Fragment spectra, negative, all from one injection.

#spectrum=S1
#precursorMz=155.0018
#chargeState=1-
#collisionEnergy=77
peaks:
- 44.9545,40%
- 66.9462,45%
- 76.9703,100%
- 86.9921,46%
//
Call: Best ion formula, uncertain: C3H7O5S-. Retention 0.2 min.

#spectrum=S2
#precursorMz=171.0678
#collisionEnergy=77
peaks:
- 105.0458,26% <C6H5N2- loss of C3H2N2>
- 127.1513,24%
- 144.0565,43% <C8H6N3- loss of HCN>
- 160.8303,22%
- 171.0668,100% <C9H7N4- (precursor)>
//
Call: C9H7N4-; most likely C9H8N4 as [M-H]-. No structure assigned. Confidence 0.76. Retention 0.2 min.

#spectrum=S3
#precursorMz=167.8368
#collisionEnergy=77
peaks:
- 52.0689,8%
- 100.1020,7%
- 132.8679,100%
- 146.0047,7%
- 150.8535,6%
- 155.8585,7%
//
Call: Reads as inorganic or metal-containing ion. Confidence 0.65. Retention 0.2 min.

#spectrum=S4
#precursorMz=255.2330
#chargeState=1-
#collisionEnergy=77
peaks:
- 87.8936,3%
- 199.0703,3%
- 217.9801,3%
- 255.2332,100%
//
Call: Composition C16H31O2-; not identified further. Retention 0.2 min.

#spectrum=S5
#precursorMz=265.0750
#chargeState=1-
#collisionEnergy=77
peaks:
- 59.0139,100% <C2H3O2->
- 79.9579,7%
- 85.0299,8% <C4H5O2->
- 96.9601,33% <HO4S->
- 187.9328,5%
//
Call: Composition C10H17O6S-; not identified further. This scan alone may not settle the call. Confidence 0.92. Retention 0.2 min.

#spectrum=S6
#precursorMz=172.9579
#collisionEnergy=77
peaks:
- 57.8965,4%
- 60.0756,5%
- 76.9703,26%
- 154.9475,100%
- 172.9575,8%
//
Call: Reads as inorganic or metal-containing ion. Confidence 0.65. Retention 0.2 min.

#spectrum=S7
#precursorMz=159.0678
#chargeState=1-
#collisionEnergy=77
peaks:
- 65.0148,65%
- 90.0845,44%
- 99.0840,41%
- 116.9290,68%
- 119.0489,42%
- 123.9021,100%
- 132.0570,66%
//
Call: Composition C8H7N4-; not identified further. This scan alone may not settle the call. Much of the strong signal is not assigned to this ion. Retention 0.2 min.

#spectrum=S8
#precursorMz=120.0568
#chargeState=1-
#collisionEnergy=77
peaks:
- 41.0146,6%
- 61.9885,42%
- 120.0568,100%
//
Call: Composition C6H6N3-; not identified further. This scan alone may not settle the call. The spectrum may be mixed. Retention 0.3 min.

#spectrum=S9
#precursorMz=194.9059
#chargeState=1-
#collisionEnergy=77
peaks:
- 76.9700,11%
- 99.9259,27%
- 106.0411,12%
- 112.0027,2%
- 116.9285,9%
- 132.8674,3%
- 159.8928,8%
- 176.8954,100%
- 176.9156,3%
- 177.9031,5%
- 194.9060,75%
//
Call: Reads as inorganic or metal-containing ion. Confidence 0.80. Retention 0.2 min.

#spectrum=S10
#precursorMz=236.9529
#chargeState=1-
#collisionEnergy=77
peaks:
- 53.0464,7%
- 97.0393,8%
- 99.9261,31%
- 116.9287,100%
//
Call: Reads as inorganic or metal-containing ion. This scan alone may not settle the call. Confidence 0.78. Retention 0.3 min.

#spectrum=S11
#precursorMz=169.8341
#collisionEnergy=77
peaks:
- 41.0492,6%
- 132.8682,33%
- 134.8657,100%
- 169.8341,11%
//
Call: Reads as inorganic or metal-containing ion. This scan alone may not settle the call. Confidence 0.78. Retention 0.2 min.

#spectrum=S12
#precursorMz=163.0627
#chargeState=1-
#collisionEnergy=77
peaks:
- 66.9583,36%
- 82.0415,67% <C3H4N3- loss of C4H3NO>
- 111.1465,34%
- 121.0418,42% <C6H5N2O- loss of CH2N2>
- 121.0524,100% <C5H5N4- loss of C2H2O>
//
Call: C7H7N4O-; most likely C7H8N4O as [M-H]-. No structure assigned. Confidence 0.78. Retention 0.2 min.
Chance of each structure for C7H8N4O [M-H]-: 2-amino-5-methyl-6H-pyrazolo[1,5-a]pyrimidin-7-one, CC1=Nc2cc(N)nn2C(=O)C1 (0.26); 5,6-dimethyl-1,2-dihydropyrazolo[3,4-b]pyrazin-3-one, Cc1nc2[nH][nH]c(=O)c2nc1C (0.07); 3,4-dimethyl-2,6-dihydropyrazolo[3,4-d]pyridazin-7-one, Cc1n[nH]c(=O)c2n[nH]c(C)c12 (0.05); other (0.62)

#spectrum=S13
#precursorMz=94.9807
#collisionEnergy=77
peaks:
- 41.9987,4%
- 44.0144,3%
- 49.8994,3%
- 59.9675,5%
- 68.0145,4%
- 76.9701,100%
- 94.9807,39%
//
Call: Reads as inorganic or metal-containing ion. Confidence 0.80. Retention 0.2 min.

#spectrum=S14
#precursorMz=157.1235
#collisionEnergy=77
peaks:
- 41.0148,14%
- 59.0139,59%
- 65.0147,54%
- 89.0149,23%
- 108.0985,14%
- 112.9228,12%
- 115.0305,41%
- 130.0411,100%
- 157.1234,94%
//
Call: C9H17O2-; most likely C9H18O2 as [M-H]-. No structure assigned. Much of the strong signal is not assigned to this ion. The spectrum may be mixed. Retention 0.3 min.

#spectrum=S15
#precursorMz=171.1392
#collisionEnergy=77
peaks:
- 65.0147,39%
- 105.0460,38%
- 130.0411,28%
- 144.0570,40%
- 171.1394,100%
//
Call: C10H19O2-; most likely C10H20O2 as [M-H]-. No structure assigned. The spectrum may be mixed. Retention 0.2 min.

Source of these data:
Instrument: Thermo Orbitrap Exploris 240
Run type: pooled QC
Run details: material: Bacterial cells
Data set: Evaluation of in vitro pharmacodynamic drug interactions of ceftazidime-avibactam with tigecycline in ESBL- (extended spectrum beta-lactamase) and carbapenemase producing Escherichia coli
